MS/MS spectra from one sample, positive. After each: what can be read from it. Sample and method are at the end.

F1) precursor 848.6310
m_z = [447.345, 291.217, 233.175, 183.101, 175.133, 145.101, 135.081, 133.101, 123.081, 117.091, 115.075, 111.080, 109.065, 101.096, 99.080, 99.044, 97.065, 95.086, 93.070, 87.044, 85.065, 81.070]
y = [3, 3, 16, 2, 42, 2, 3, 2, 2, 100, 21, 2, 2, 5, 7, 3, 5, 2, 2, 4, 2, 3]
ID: [M+NH4]+ of C42H86O15, probably CC(O)COC(C)COC(C)COC(C)COC(C)COC(C)COC(C)COC(C)COC(C)COC(C)COC(C)COC(C)COC(C)COC(C)CO. Class: Organooxygen compounds. Eluted at 10.3 min.
Structure candidates for C42H86O15 [M+NH4]+, most likely first: CC(O)COC(C)COC(C)COC(C)COC(C)COC(C)COC(C)COC(C)COC(C)COC(C)COC(C)COC(C)COC(C)COC(C)CO (0.77) | none of these (0.23)
Peak assignments: 87.044 C4H7O2+ | 97.065 C6H9O+ | 99.080 C6H11O+ | 101.096 C6H13O+ | 115.075 C6H11O2+ | 117.091 C6H13O2+ | 175.133 C9H19O3+ | 233.175 C12H25O4+

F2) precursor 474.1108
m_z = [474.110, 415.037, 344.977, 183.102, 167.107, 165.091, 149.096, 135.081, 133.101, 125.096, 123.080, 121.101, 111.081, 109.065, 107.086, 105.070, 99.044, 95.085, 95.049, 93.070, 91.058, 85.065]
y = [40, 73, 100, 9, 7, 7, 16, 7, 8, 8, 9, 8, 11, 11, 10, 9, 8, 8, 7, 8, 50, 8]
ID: Losses from the precursor: C3H9N to 415.037. Low-mass fragments fit 167.107 C10H15O2+, 165.091 C10H13O2+, 125.096 C8H13O+, 111.081 C7H11O+, 109.065 C7H9O+, 107.086 C8H11+, 105.070 C8H9+, 99.044 C5H7O2+, 95.085 C7H11+, 95.049 C6H7O+, 93.070 C7H9+, 85.065 C5H9O+. No formula scored well. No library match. Eluted at 10.3 min.

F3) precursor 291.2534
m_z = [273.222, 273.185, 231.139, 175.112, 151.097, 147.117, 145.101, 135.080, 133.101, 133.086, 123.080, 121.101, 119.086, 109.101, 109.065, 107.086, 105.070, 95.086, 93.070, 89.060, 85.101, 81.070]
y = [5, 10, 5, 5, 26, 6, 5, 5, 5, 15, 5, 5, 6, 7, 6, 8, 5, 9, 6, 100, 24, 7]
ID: Best ion formula, uncertain: C16H35O4+. May be an in-source fragment. Eluted at 10.4 min.
Peak assignments: 81.070 C6H9+ | 85.101 C6H13+ | 93.070 C7H9+ | 95.086 C7H11+ | 105.070 C8H9+ | 107.086 C8H11+ | 109.065 C7H9O+ | 109.101 C8H13+ | 119.086 C9H11+ | 147.117 C11H15+ | 151.097 C6H15O4+

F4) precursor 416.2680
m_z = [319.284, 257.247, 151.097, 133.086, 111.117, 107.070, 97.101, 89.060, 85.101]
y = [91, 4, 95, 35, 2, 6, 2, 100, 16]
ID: [M+NH4]+ of C18H38O7S; probably 2-[2-(2-dodecoxyethoxy)ethoxy]ethyl hydrogen sulfate, CCCCCCCCCCCCOCCOCCOCCOS(=O)(=O)O or a near isomer. Class: Organic sulfuric acids and derivatives. Eluted at 10.4 min.
Structure candidates for C18H38O7S [M+NH4]+, most likely first: 2-[2-(2-dodecoxyethoxy)ethoxy]ethyl hydrogen sulfate, CCCCCCCCCCCCOCCOCCOCCOS(=O)(=O)O (0.70) | none of these (0.30)
Peak assignments: 85.101 C6H13+ | 89.060 C4H9O2+ | 107.070 C4H11O3+ | 151.097 C6H15O4+ | 257.247 C16H33O2+ | 319.284 C18H39O4+

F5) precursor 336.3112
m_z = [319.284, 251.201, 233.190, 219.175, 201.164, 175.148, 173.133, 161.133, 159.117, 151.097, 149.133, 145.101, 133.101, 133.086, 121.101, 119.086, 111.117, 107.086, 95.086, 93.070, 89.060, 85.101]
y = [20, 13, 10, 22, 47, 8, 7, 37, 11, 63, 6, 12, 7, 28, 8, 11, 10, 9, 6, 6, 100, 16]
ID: [M+NH4]+ of C18H38O4; probably Triethylene Glycol Monododecyl Ether, CCCCCCCCCCCCOCCOCCOCCO or a near isomer. A better scan would help confirm this. Eluted at 10.4 min.
Structure candidates for C18H38O4 [M+NH4]+, most likely first: Triethylene Glycol Monododecyl Ether, CCCCCCCCCCCCOCCOCCOCCO (0.73) | 2-[2-[2-(3-methylundecoxy)ethoxy]ethoxy]ethanol, CCCCCCCCC(C)CCOCCOCCOCCO (0.03) | none of these (0.24)
Peak assignments: 85.101 C6H13+ | 93.070 C7H9+ | 95.086 C7H11+ | 107.086 C8H11+ | 111.117 C8H15+ | 119.086 C9H11+ | 149.133 C11H17+ | 151.097 C6H15O4+ | 161.133 C12H17+ | 175.148 C13H19+ | 319.284 C18H39O4+

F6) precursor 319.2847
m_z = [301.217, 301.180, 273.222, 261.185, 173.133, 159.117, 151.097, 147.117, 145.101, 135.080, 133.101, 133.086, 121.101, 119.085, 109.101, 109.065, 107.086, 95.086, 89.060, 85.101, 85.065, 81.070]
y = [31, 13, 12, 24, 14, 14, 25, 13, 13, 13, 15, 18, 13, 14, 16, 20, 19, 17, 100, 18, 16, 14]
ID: [M+H]+ of C18H38O4; a weak lead is Triethylene Glycol Monododecyl Ether, CCCCCCCCCCCCOCCOCCOCCO or something close to it. Eluted at 10.4 min.
Structure candidates for C18H38O4 [M+H]+, most likely first: Triethylene Glycol Monododecyl Ether, CCCCCCCCCCCCOCCOCCOCCO (0.19) | none of these (0.81)
Peak assignments: 81.070 C6H9+ | 85.065 C5H9O+ | 85.101 C6H13+ | 95.086 C7H11+ | 107.086 C8H11+ | 109.065 C7H9O+ | 109.101 C8H13+ | 119.085 C9H11+ | 147.117 C11H15+ | 151.097 C6H15O4+

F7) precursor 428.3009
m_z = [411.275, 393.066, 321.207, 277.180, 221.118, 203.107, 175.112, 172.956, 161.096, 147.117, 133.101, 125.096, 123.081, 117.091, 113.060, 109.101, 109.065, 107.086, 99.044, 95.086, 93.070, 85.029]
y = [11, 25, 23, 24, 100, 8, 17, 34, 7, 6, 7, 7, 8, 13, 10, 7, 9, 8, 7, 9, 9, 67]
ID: Ion C23H42NO6+, likely [M+NH4]+ of C23H38O6; structure open. Eluted at 10.4 min.
Peak assignments: 85.029 C4H5O2+ | 93.070 C7H9+ | 95.086 C7H11+ | 99.044 C5H7O2+ | 107.086 C8H11+ | 109.065 C7H9O+ | 109.101 C8H13+ | 113.060 C6H9O2+ | 117.091 C6H13O2+ | 125.096 C8H13O+ | 147.117 C11H15+ | 161.096 C11H13O+ | 175.112 C12H15O+ | 203.107 C13H15O2+ | 221.118 C13H17O3+ | 411.275 C23H39O6+

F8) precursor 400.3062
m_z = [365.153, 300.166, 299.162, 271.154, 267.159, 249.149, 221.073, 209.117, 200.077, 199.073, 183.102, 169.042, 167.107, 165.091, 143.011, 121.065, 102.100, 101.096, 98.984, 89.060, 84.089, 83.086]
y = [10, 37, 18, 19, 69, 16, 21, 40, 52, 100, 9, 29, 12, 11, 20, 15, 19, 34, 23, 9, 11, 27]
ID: Composition C22H42NO5+; not identified further. Much of the strong signal is not assigned to this ion. Eluted at 10.5 min.

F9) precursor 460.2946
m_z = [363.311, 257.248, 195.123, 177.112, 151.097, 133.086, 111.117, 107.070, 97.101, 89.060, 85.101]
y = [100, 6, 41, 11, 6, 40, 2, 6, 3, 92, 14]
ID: [M+NH4]+ of C20H42O8S; probably CCCCCCCCCCCCOCCOCCOCCOCCOS(=O)(=O)O or a near isomer. Class: Organic sulfuric acids and derivatives. Eluted at 10.5 min.
Structure candidates for C20H42O8S [M+NH4]+, most likely first: CCCCCCCCCCCCOCCOCCOCCOCCOS(=O)(=O)O (0.75) | none of these (0.25)
Peak assignments: 85.101 C6H13+ | 89.060 C4H9O2+ | 107.070 C4H11O3+ | 151.097 C6H15O4+ | 177.112 C8H17O4+ | 195.123 C8H19O5+ | 257.248 C16H33O2+ | 363.311 C20H43O5+

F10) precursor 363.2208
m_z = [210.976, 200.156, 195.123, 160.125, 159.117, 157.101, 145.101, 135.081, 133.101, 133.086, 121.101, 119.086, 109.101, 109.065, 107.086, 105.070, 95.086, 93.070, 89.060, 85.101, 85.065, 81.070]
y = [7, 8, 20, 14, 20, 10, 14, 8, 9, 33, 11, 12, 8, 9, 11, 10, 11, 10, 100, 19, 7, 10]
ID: Low-mass fragments fit 159.117 C12H15+, 157.101 C12H13+, 145.101 C11H13+, 119.086 C9H11+, 109.101 C8H13+, 109.065 C7H9O+, 107.086 C8H11+, 105.070 C8H9+, 95.086 C7H11+, 93.070 C7H9+, 89.060 C4H9O2+, 85.101 C6H13+, 85.065 C5H9O+, 81.070 C6H9+. Often a marker: 89.060 (polyethylene glycol unit); isomers are possible. Candidate ion formulas, none certain: C18H35O5S+, score 0.25. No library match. Eluted at 10.5 min.

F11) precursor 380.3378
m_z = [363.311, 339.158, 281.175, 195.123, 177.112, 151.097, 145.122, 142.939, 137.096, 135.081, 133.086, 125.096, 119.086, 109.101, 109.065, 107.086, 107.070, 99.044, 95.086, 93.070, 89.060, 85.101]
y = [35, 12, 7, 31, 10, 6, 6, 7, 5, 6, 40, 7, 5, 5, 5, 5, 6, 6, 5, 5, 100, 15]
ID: [M+NH4]+ of C20H42O5; probably 3,6,9,12-Tetraoxatetracosan-1-ol, CCCCCCCCCCCCOCCOCCOCCOCCO or a near isomer. Class: Organooxygen compounds. Eluted at 10.5 min.
Structure candidates for C20H42O5 [M+NH4]+, most likely first: 3,6,9,12-Tetraoxatetracosan-1-ol, CCCCCCCCCCCCOCCOCCOCCOCCO (0.78) | 2-[2-[2-[2-(3-methylundecoxy)ethoxy]ethoxy]ethoxy]ethanol, CCCCCCCCC(C)CCOCCOCCOCCOCCO (0.06) | none of these (0.16)
Peak assignments: 85.101 C6H13+ | 93.070 C7H9+ | 95.086 C7H11+ | 99.044 C5H7O2+ | 107.070 C4H11O3+ | 107.086 C8H11+ | 109.065 C7H9O+ | 109.101 C8H13+ | 119.086 C9H11+ | 125.096 C8H13O+ | 137.096 C9H13O+ | 145.122 C8H17O2+ | 151.097 C6H15O4+ | 195.123 C8H19O5+ | 363.311 C20H43O5+

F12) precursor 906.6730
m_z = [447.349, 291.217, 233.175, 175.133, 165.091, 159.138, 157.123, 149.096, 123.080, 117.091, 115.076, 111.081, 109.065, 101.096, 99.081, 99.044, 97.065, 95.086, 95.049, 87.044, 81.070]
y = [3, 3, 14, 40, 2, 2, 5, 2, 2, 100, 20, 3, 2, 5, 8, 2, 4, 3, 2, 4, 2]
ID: [M+NH4]+ of C45H92O16, probably CC(O)COC(C)COC(C)COC(C)COC(C)COC(C)COC(C)COC(C)COC(C)COC(C)COC(C)COC(C)COC(C)COC(C)COC(C)CO. Class: Organooxygen compounds. Eluted at 10.5 min.
Structure candidates for C45H92O16 [M+NH4]+, most likely first: CC(O)COC(C)COC(C)COC(C)COC(C)COC(C)COC(C)COC(C)COC(C)COC(C)COC(C)COC(C)COC(C)COC(C)COC(C)CO (0.76) | none of these (0.24)
Peak assignments: 87.044 C4H7O2+ | 97.065 C6H9O+ | 99.081 C6H11O+ | 101.096 C6H13O+ | 115.076 C6H11O2+ | 117.091 C6H13O2+ | 157.123 C9H17O2+ | 175.133 C9H19O3+ | 233.175 C12H25O4+

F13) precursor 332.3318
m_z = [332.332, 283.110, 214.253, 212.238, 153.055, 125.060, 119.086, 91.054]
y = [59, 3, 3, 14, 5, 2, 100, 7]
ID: [M]+ of C23H42N; probably dodecyl-[(4-ethylphenyl)methyl]-dimethylazanium, CCCCCCCCCCCC[N+](C)(C)Cc1ccc(CC)cc1 or a near isomer. Class: Benzene and substituted derivatives. Eluted at 10.5 min.
Structure candidates for C23H42N [M]+, most likely first: dodecyl-[(4-ethylphenyl)methyl]-dimethylazanium, CCCCCCCCCCCC[N+](C)(C)Cc1ccc(CC)cc1 (0.70) | none of these (0.30)
Peak assignments: 91.054 C7H7+ | 119.086 C9H11+ | 212.238 C14H30N+ | 332.332 C23H42N+ precursor

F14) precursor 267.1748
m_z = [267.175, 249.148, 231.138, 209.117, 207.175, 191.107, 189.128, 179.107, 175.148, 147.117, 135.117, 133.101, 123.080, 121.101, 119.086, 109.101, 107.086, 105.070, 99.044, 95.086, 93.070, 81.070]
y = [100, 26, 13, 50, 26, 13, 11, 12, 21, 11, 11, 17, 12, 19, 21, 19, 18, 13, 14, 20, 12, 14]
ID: Best ion formula, uncertain: C19H23O+. The call may need more than this one scan. Eluted at 10.5 min.
Peak assignments: 81.070 C6H9+ | 93.070 C7H9+ | 95.086 C7H11+ | 105.070 C8H9+ | 107.086 C8H11+ | 109.101 C8H13+ | 119.086 C9H11+ | 135.117 C10H15+ | 147.117 C11H15+ | 175.148 C13H19+ | 189.128 C13H17O+ | 267.175 C19H23O+ precursor

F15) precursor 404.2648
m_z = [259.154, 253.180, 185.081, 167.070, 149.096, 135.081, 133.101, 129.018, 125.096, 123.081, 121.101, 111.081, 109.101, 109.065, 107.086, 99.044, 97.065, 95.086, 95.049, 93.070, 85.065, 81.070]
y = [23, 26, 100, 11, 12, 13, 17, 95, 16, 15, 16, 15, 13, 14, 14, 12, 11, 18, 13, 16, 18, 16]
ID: Ion C20H38NO7+, likely [M+NH4]+ of C20H34O7; structure open. Eluted at 10.6 min.
Peak assignments: 81.070 C6H9+ | 85.065 C5H9O+ | 93.070 C7H9+ | 95.049 C6H7O+ | 95.086 C7H11+ | 97.065 C6H9O+ | 99.044 C5H7O2+ | 107.086 C8H11+ | 109.065 C7H9O+ | 109.101 C8H13+ | 111.081 C7H11O+ | 125.096 C8H13O+ | 129.018 C5H5O4+ | 167.070 C9H11O3+ | 185.081 C9H13O4+ | 253.180 C15H25O3+ | 259.154 C13H23O5+

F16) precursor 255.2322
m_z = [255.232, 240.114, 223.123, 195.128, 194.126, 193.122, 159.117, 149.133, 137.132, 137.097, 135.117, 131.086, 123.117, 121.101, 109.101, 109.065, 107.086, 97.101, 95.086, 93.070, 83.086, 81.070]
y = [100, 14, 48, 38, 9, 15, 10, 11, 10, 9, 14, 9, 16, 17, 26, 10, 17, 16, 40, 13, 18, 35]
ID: Composition C16H31O2+; not identified further. Eluted at 10.6 min.
Peak assignments: 81.070 C6H9+ | 83.086 C6H11+ | 93.070 C7H9+ | 95.086 C7H11+ | 97.101 C7H13+ | 107.086 C8H11+ | 109.065 C7H9O+ | 109.101 C8H13+ | 123.117 C9H15+ | 135.117 C10H15+ | 137.097 C9H13O+ | 137.132 C10H17+ | 255.232 C16H31O2+ precursor

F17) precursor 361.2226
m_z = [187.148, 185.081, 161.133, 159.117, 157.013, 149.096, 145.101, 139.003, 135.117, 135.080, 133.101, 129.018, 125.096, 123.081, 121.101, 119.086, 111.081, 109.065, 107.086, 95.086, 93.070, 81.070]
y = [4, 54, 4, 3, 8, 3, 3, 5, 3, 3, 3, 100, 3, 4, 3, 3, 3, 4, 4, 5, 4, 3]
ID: [M+H]+ of C18H32O7; a weak lead is Tributyl citrate, CCCCOC(=O)CC(O)(CC(=O)OCCCC)C(=O)OCCCC or something close to it. Eluted at 10.6 min.
Peak assignments: 93.070 C7H9+ | 95.086 C7H11+ | 109.065 C7H9O+ | 129.018 C5H5O4+ | 157.013 C6H5O5+ | 161.133 C12H17+ | 185.081 C9H13O4+

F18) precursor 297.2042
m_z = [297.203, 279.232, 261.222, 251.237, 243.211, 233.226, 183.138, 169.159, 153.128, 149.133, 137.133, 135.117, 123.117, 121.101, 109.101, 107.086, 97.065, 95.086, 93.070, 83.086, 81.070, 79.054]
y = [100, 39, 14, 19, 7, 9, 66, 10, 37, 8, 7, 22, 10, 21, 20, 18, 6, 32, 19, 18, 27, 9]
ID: Low-mass fragments fit 169.159 C11H21O+, 153.128 C10H17O+, 149.133 C11H17+, 137.133 C10H17+, 135.117 C10H15+, 123.117 C9H15+, 109.101 C8H13+, 107.086 C8H11+, 97.065 C6H9O+, 95.086 C7H11+, 93.070 C7H9+, 83.086 C6H11+, 81.070 C6H9+, 79.054 C6H7+. No formula scored well. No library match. Eluted at 10.6 min.

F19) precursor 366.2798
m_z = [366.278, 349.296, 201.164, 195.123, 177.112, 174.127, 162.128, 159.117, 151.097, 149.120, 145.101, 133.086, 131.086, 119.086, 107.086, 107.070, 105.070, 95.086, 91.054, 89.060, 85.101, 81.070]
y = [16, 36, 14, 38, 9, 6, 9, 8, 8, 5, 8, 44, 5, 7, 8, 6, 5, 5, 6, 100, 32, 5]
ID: Low-mass fragments fit 162.128 C11H16N+, 159.117 C12H15+, 151.097 C6H15O4+, 145.101 C11H13+, 119.086 C9H11+, 107.086 C8H11+, 107.070 C4H11O3+, 91.054 C7H7+, 89.060 C4H9O2+, 85.101 C6H13+, 81.070 C6H9+. Often a marker: 89.060 (polyethylene glycol unit); isomers are possible. No formula scored well. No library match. Eluted at 10.7 min.

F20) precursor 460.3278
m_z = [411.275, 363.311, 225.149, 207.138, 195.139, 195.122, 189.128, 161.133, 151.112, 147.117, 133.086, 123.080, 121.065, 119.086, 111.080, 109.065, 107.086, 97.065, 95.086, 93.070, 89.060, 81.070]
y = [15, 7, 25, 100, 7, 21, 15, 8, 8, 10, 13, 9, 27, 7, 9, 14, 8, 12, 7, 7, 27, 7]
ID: Ion C24H46NO7+, likely [M+NH4]+ of C24H42O7; structure open. Eluted at 10.7 min.
Peak assignments: 81.070 C6H9+ | 93.070 C7H9+ | 95.086 C7H11+ | 97.065 C6H9O+ | 107.086 C8H11+ | 109.065 C7H9O+ | 111.080 C7H11O+ | 119.086 C9H11+ | 121.065 C8H9O+ | 147.117 C11H15+ | 151.112 C10H15O+ | 161.133 C12H17+ | 189.128 C13H17O+ | 195.122 C8H19O5+ | 195.139 C12H19O2+ | 207.138 C13H19O2+ | 225.149 C13H21O3+ | 363.311 C20H43O5+ | 411.275 C23H39O6+

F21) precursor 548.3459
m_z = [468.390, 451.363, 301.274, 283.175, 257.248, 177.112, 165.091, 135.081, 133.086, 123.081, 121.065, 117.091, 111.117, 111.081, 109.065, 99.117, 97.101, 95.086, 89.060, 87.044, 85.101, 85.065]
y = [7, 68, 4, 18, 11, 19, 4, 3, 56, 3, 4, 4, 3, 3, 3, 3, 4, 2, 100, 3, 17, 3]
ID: [M+NH4]+ of C24H50O10S; a weak lead is CCCCCCCCCCCCOCCOCCOCCOCCOCCOCCOS(=O)(=O)O or something close to it. Class: Organic sulfuric acids and derivatives. Eluted at 10.7 min.
Structure candidates for C24H50O10S [M+NH4]+, most likely first: CCCCCCCCCCCCOCCOCCOCCOCCOCCOCCOS(=O)(=O)O (0.69) | none of these (0.31)
Peak assignments: 85.101 C6H13+ | 89.060 C4H9O2+ | 177.112 C8H17O4+ | 257.248 C16H33O2+ | 283.175 C12H27O7+ | 301.274 C18H37O3+ | 451.363 C24H51O7+

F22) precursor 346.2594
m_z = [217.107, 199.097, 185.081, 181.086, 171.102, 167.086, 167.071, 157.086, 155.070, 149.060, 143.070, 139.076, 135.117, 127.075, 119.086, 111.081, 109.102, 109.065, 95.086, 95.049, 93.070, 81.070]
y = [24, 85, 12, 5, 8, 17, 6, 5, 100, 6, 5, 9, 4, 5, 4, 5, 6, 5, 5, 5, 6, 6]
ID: Best ion formula, uncertain: C18H36NO5+. Eluted at 10.8 min.
Peak assignments: 81.070 C6H9+ | 93.070 C7H9+ | 95.049 C6H7O+ | 95.086 C7H11+ | 109.065 C7H9O+ | 109.102 C8H13+ | 111.081 C7H11O+ | 119.086 C9H11+ | 127.075 C7H11O2+ | 135.117 C10H15+ | 139.076 C8H11O2+ | 143.070 C7H11O3+ | 149.060 C9H9O2+ | 155.070 C8H11O3+ | 157.086 C8H13O3+ | 167.071 C9H11O3+ | 167.086 C13H11+ | 171.102 C9H15O3+ | 181.086 C10H13O3+ | 185.081 C9H13O4+ | 217.107 C10H17O5+

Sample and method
Source given for the study: environmental samples
Mass spectrometer: Q Exactive
Preparation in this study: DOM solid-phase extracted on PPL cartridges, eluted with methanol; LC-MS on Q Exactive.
Sample: extract: PPL solid-phase extraction, methanol; material: seawater dissolved organic matter (PPL extract); setting: water depth 12 m
Dataset: DOM - Patagonia Fjord
Keywords: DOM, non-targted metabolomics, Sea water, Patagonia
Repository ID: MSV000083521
